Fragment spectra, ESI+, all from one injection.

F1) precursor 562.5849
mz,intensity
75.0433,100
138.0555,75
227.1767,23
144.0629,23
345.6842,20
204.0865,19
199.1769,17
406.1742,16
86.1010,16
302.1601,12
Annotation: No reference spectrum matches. No formula scored well. Fragments with one fitting formula: 138.0555 C7H8NO2+, 75.0433 C3H7O2+. Elutes at 2.6 min.

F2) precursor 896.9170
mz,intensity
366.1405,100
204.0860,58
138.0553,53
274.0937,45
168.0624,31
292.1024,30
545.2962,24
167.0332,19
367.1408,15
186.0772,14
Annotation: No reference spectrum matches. No formula scored well. Elutes at 2.6 min.

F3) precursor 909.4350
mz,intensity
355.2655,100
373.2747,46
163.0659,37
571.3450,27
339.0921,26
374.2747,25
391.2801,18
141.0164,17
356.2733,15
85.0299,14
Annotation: Ion formula probably C42H69O21+. Elutes at 3.6 min.
Assigned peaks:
339.0921: C12H19O11+
355.2655: C24H35O2+
356.2733: C24H36O2+•
373.2747: C24H37O3+
571.3450: C30H51O10+

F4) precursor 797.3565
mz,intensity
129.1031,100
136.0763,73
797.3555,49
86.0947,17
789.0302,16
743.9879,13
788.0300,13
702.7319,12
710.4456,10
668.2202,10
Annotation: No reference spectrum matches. No formula scored well. Fragments with one fitting formula: 136.0763 C8H10NO+, 129.1031 C6H13N2O+. Elutes at 3.7 min.

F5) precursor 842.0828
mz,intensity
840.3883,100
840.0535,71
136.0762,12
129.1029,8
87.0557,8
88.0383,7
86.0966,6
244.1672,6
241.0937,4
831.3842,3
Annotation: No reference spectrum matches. No formula scored well. Fragments with one fitting formula: 136.0762 C8H10NO+, 129.1029 C6H13N2O+, 87.0557 C3H7N2O+, 86.0966 C5H12N+. Elutes at 3.7 min.

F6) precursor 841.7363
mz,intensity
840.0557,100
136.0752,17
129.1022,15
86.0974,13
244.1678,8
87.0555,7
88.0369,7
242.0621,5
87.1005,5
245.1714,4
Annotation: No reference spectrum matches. No formula scored well. Fragments with one fitting formula: 87.0555 C3H7N2O+, 86.0974 C5H12N+. Elutes at 3.8 min.

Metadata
Organism: Homo sapiens
MS platform: impact
Sample metadata: extract: ethanol-water (9:1); time: day 0; method: C18 reverse phase, ESI positive, Maxis Impact HD; material: feces; clinical group: healthy
Dataset: Malawi Legume Study
